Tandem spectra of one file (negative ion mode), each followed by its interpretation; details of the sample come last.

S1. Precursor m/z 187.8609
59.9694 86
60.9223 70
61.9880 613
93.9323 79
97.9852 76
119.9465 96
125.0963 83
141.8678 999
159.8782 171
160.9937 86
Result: Likely inorganic or metal-containing ion. Estimated probability 0.80. Observed at 4.8 min. CE 35.

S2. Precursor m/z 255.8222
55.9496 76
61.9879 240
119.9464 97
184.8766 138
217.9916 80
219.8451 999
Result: Likely inorganic or metal-containing ion. A better scan would help confirm this. Estimated probability 0.78. Observed at 4.8 min. CE 35.

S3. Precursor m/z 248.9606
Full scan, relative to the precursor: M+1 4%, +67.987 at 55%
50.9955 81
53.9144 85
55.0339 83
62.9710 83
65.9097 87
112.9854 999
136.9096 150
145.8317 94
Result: Likely inorganic or metal-containing ion. Estimated probability 0.65. Observed at 4.8 min. CE 35.

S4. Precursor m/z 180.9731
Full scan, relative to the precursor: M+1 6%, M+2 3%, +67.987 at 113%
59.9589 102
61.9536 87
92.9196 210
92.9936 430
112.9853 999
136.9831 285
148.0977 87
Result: Likely inorganic or metal-containing ion. Estimated probability 0.80. Observed at 4.8 min. CE 35.

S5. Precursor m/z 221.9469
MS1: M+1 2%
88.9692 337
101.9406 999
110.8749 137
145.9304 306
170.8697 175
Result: Likely inorganic or metal-containing ion. Estimated probability 0.65. Observed at 4.8 min. CE 35.

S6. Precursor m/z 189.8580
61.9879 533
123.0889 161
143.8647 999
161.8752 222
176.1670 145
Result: Likely inorganic or metal-containing ion. Estimated probability 0.65. Observed at 4.9 min. CE 35.

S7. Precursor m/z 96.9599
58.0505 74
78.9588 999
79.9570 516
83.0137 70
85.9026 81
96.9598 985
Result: Likely inorganic or metal-containing ion. A better scan would help confirm this. Estimated probability 0.78. Observed at 4.9 min. CE 35.

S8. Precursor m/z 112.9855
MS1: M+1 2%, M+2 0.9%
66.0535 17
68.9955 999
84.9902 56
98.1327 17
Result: [M-H]- of C2HF3O2, probably Trifluoroacetic acid, O=C(O)C(F)(F)F. A better scan would help confirm this. Estimated probability 0.76. Observed at 4.9 min. CE 35.
Peaks: m/z 68.9955 CF3- (loss of CO2); m/z 84.9902 CF3O- (loss of CO)
Possible structures for C2HF3O2 [M-H]- (probability): Trifluoroacetic acid, O=C(O)C(F)(F)F 0.76; something else 0.24

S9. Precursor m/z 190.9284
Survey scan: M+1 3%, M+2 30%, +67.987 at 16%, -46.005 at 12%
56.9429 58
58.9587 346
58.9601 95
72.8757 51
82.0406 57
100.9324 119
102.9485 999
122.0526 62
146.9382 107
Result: Likely inorganic or metal-containing ion. Estimated probability 0.80. Observed at 4.9 min. CE 35.

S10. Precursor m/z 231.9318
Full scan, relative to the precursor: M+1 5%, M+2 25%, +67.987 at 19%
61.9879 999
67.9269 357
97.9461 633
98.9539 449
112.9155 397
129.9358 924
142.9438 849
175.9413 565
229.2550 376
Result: Likely inorganic or metal-containing ion. Estimated probability 0.80. Observed at 4.9 min. CE 35.

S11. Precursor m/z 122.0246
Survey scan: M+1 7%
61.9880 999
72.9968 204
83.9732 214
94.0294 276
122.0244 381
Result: Ion formula C6H4NO2-; adduct and structure open. A better scan would help confirm this. Some main peaks are unassigned, so the spectrum may be mixed. Observed at 4.9 min. CE 35.

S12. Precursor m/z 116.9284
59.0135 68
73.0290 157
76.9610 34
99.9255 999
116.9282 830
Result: Likely inorganic or metal-containing ion. A better scan would help confirm this. Estimated probability 0.78. Observed at 4.9 min. CE 35.

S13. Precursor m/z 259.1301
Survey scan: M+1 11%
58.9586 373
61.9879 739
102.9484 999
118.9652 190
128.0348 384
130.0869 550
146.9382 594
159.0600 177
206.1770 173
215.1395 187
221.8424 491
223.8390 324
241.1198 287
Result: Ion formula C11H19N2O5-; adduct and structure open. Some main peaks are unassigned, so the spectrum may be mixed. Observed at 4.9 min. CE 35.

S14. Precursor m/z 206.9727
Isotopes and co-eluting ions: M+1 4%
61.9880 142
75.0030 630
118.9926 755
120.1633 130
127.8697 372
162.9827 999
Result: Likely inorganic or metal-containing ion. A better scan would help confirm this. Estimated probability 0.78. Observed at 4.9 min. CE 35.

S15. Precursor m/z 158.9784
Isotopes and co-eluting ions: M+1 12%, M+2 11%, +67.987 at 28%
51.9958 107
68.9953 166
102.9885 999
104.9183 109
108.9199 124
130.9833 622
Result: Probably not a sample metabolite as such: magnesium adduct ion, MgC3H3O6-. A better scan would help confirm this. Estimated probability 0.84. Observed at 4.9 min. CE 35.

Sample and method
Species: Vibrio cholerae
Acquired on: Thermo Fusion Orbitrap
Strain: N16961 background
Material: bacterial cells
Method: rp neg
Sample: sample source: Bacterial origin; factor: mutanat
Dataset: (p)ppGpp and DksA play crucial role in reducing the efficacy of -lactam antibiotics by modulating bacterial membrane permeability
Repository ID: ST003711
